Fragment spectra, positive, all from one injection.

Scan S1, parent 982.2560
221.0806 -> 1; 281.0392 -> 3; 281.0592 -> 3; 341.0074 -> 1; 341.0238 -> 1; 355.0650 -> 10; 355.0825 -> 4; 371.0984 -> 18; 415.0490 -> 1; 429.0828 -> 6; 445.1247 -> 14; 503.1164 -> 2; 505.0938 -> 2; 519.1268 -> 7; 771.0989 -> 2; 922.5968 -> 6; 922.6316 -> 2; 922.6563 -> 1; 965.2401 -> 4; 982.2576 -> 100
Likely siloxane background ion. A better scan would help confirm this. Retention 8.0 min.

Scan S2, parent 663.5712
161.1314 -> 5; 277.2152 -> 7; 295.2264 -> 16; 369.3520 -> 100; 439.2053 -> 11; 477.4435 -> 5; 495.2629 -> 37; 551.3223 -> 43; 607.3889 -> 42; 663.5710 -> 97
Likely formula C45H74O3 ([M+H]+, ion C45H75O3+). Retention 8.5 min.

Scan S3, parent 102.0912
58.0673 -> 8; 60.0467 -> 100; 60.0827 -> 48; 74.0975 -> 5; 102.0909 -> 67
Tentative composition C5H12NO+. Retention 12.1 min.

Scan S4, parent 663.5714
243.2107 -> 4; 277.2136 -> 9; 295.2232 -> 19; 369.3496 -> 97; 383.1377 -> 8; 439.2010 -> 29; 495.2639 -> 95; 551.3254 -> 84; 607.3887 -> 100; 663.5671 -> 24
Likely formula C45H74O3 ([M+H]+, ion C45H75O3+). Retention 9.8 min.

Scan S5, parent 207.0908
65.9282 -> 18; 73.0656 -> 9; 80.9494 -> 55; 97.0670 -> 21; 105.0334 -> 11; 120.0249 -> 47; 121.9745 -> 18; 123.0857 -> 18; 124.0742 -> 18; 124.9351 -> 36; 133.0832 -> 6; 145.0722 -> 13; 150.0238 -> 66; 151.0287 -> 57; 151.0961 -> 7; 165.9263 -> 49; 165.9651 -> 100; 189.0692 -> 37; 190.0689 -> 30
Likely inorganic or metal-containing ion. A better scan would help confirm this. Retention 11.4 min.

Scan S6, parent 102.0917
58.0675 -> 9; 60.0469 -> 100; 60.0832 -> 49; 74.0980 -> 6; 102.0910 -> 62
Tentative composition C5H12NO+. Retention 12.3 min.

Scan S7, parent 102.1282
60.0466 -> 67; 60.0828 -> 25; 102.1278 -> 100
Tentative composition C6H16N+. Retention 8.2 min.

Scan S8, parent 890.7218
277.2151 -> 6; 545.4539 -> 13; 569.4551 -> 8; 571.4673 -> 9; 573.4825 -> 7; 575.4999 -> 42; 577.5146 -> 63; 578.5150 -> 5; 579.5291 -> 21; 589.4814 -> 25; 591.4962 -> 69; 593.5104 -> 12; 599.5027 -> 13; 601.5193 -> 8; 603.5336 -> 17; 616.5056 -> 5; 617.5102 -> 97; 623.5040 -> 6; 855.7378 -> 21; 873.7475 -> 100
Ion formula C57H96NO6+; adduct and structure open. Class: Glycerolipids. Retention 9.7 min.
Fragment ions: 277.2151 = C18H29O2+; 545.4539 = C35H61O4+; 569.4551 = C37H61O4+; 575.4999 = C37H67O4+; 577.5146 = C37H69O4+; 589.4814 = C37H65O5+; 591.4962 = C37H67O5+; 593.5104 = C37H69O5+; 599.5027 = C39H67O4+; 601.5193 = C39H69O4+; 603.5336 = C39H71O4+; 616.5056 = C42H66NO2+; 617.5102 = C39H69O5+; 623.5040 = C41H67O4+

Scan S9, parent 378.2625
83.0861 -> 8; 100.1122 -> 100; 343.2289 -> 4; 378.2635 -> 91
Likely formula C22H35NO4 ([M+H]+, ion C22H36NO4+). Class: Benzene and substituted derivatives. Retention 12.4 min.
Fragment ions: 83.0861 = C6H11+; 100.1122 = C6H14N+; 378.2635 = C22H36NO4+ (precursor)

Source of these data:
Study design: Aedes albopictus were reared under short-day (diapause-inducing) or long-day (diapause-averting) photoperiod. Eggs were snap-frozen 11 days after oviposition. The study compares metabolomic and lipidomic profiles of diapausing and non-diapausing eggs.
Method: QTOF positive mode
Run type: standard
Material: pooled human plasma standard
Dataset: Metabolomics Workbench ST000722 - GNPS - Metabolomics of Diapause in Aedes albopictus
Keywords: Metabolomics Workbench, ST000722, MS analysis
Repository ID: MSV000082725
